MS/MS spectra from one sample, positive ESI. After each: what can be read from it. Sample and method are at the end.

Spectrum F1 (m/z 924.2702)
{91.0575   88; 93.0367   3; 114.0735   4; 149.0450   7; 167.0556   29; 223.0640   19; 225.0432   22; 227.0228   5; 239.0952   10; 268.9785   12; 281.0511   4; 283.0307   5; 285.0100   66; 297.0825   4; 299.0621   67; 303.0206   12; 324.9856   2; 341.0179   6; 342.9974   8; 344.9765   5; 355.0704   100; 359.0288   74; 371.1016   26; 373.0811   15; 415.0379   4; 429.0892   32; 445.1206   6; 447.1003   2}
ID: Reads as siloxane background ion. Confidence 0.95. Retention 11.2 min.

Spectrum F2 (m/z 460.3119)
{89.0598   100 = C4H9O2+; 93.9140   5; 133.0859   84 = C6H13O3+; 176.1842   4; 177.1120   36 = C8H17O4+; 221.1388   5 = C10H21O5+; 239.7442   4; 355.3618   5; 371.2250   8; 415.2549   33 = C18H39O10+ (C2H7N lost); 460.3099   8 = C20H46NO10+ precursor}
ID: Tentatively PEG-10EO, CCOCCOCCOCCOCCOCCOCCOCCOCCOCCO (C20H42O10, [M+NH4]+). Confidence 0.53. Retention 3.9 min.
Ranked candidates for C20H42O10 [M+NH4]+: PEG-10EO, CCOCCOCCOCCOCCOCCOCCOCCOCCOCCO (53%); none of these (47%)

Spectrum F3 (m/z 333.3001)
{83.0854   2; 85.1014   25 = C6H13+; 89.0598   100; 95.0853   6 = C7H11+; 97.0647   4 = C6H9O+; 98.0682   2; 101.0597   4 = C5H9O2+; 107.0701   5 = C4H11O3+; 109.0648   3; 109.1010   8 = C8H13+; 113.0592   2; 115.0755   2; 121.1003   3; 123.0799   4; 123.1172   4 = C9H15+; 130.0857   2; 133.0860   17; 151.0966   55 = C6H15O4+; 151.1482   3; 170.0887   2; 273.1101   2; 275.1249   5; 275.1600   2; 315.1592   2}
ID: Tentatively 2-[2-(2-tridecoxyethoxy)ethoxy]ethanol, CCCCCCCCCCCCCOCCOCCOCCO or a related isomer (C19H40O4, [M+H]+). Confidence 0.59. Retention 11.0 min.
Ranked candidates for C19H40O4 [M+H]+: 2-[2-(2-tridecoxyethoxy)ethoxy]ethanol, CCCCCCCCCCCCCOCCOCCOCCO (59%); 2-[2-[2-(11-methyldodecoxy)ethoxy]ethoxy]ethanol, CC(C)CCCCCCCCCCOCCOCCOCCO (4%); none of these (37%)

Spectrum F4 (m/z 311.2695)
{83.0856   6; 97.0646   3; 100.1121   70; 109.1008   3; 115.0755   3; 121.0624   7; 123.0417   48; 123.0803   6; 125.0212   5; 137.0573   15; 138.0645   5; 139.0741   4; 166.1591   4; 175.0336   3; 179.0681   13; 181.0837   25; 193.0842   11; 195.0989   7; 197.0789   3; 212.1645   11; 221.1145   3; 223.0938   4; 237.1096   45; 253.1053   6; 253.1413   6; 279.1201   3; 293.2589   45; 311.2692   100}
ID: The ion is C18H35N2O2+. Retention 7.1 min.

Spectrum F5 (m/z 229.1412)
{81.0702   7 = C6H9+; 83.0857   3 = C6H11+; 85.0648   4 = C5H9O+; 93.0701   3 = C7H9+; 95.0858   3 = C7H11+; 101.0602   2 = C5H9O2+; 101.1156   2; 107.0856   8 = C8H11+; 109.0648   21 = C7H9O+; 109.1013   12 = C8H13+; 113.0597   2 = C6H9O2+; 119.0856   4 = C9H11+; 121.1011   3 = C9H13+; 123.0802   7; 123.1172   9 = C9H15+; 125.0962   5 = C8H13O+; 135.0805   13; 143.1065   2 = C8H15O2+ (C2H7NaO2 lost); 147.1176   3; 165.1276   4; 169.0858   6; 173.1173   5 = C9H17O3+ (CH5NaO lost); 175.1116   5; 183.1386   4; 193.1224   9; 211.1302   3 = C10H20NaO3+ (H2O lost); 227.0593   2; 229.1414   100 = C10H22NaO4+ precursor}
ID: Likely Triethylene glycol monobutyl ether, CCCCOCCOCCOCCO (C10H22O4, [M+Na]+). Class: Organooxygen compounds. Another ion of the same compound would help confirm this. Confidence 0.90. Retention 5.3 min.

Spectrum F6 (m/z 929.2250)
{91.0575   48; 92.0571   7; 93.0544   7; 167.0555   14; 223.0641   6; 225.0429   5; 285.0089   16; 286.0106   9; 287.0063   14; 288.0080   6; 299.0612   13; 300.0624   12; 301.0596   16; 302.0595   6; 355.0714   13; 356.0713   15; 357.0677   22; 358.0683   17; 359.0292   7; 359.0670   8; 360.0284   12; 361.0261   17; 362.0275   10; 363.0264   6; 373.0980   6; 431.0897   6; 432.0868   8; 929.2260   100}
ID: Low-mass fragments fit 93.0544 C3H9O3+. No formula scored well. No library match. Retention 11.2 min.

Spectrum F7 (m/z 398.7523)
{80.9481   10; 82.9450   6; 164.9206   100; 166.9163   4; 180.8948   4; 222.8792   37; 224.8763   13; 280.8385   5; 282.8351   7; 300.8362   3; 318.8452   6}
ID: Reads as inorganic or metal-containing ion. Confidence 0.80. Retention 0.7 min.

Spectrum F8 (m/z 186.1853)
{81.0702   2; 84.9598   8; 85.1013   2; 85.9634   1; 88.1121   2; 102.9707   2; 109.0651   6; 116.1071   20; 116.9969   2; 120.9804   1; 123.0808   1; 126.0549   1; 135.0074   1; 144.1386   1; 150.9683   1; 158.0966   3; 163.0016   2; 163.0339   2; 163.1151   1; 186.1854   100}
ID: Ion C11H24NO+, likely [M+H]+ of C11H23NO; structure open. Retention 8.9 min.

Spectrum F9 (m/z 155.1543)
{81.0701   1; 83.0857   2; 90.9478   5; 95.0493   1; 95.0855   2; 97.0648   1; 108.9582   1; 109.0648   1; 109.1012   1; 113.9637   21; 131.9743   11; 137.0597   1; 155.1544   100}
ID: Low-mass fragments fit 95.0855 C7H11+, 83.0857 C6H11+. No formula scored well. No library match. Retention 2.9 min.

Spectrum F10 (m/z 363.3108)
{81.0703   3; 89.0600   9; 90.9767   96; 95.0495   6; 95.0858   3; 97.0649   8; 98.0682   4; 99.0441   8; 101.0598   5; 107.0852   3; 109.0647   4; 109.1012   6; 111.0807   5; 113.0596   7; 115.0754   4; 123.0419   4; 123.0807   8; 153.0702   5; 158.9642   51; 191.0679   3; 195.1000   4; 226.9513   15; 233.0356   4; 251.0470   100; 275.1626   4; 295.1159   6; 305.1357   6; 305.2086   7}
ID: Ion formula probably C20H43O5+. Some main peaks are unassigned, so the spectrum may be mixed. Retention 10.9 min.

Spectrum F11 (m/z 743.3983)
{116.9204   3; 121.0627   10 = C6H10NaO+; 123.0417   21; 137.0571   16 = C6H10NaO2+; 164.0819   3; 170.1087   4 = C13H14+•; 195.0995   5 = C9H16NaO3+; 253.1054   8 = C11H18NaO5+; 333.1647   4 = C26H21+; 594.1400   6; 687.3379   6 = C35H52NaO12+ (C4H8 lost); 743.3958   100 = C39H60NaO12+ precursor}
ID: Ion formula probably C39H60NaO12+. Confidence 0.52. Retention 10.7 min.

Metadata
Species named by the depositors: Coral
Mass spectrometer: Q Exactive
Study: Coral Organelles
MassIVE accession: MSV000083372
